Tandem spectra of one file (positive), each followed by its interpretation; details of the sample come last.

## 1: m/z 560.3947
70.066 [16] C4H8N+
72.081 [6] C4H10N+
86.097 [11] C5H12N+
91.886 [6]
98.097 [3] C6H12N+
116.071 [3] C5H10NO2+
120.081 [4] C8H10N+
123.001 [2]
174.213 [3]
265.896 [2]
342.214 [2]
400.427 [3]
560.395 [100] precursor
Best ion formula, uncertain: C33H54NO6+. Another ion of the same compound would help confirm this. Elutes at 7.0 min.

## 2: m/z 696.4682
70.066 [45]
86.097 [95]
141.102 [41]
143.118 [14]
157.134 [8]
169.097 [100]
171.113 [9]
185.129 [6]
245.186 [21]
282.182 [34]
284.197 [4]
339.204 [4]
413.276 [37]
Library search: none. No formula scored well. Small ions: 171.113 C8H15N2O2+, 169.097 C8H13N2O2+, 157.134 C8H17N2O+, 143.118 C7H15N2O+, 141.102 C7H13N2O+, 86.097 C5H12N+, 70.066 C4H8N+. Often a marker: 86.097 (leucine or isoleucine immonium), 70.066 (proline immonium); isomers are possible. Elutes at 7.0 min.

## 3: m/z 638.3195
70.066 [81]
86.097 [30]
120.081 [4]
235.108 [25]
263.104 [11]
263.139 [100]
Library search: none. No formula scored well. Small ions: 86.097 C5H12N+, 70.066 C4H8N+. Often a marker: 86.097 (leucine or isoleucine immonium), 70.066 (proline immonium); isomers are possible. Elutes at 7.1 min.

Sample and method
Organism: Bacteroides thetaiotaomicron
Instrument: Q Exactive
Sample metadata: method: C18 reverse phase, positive mode, Q Exactive; time: 0 h; medium: PSB; extract: C18 SPE, methanol-water (1:1); strain: VPI-5482; treatment: Fries extract
Dataset: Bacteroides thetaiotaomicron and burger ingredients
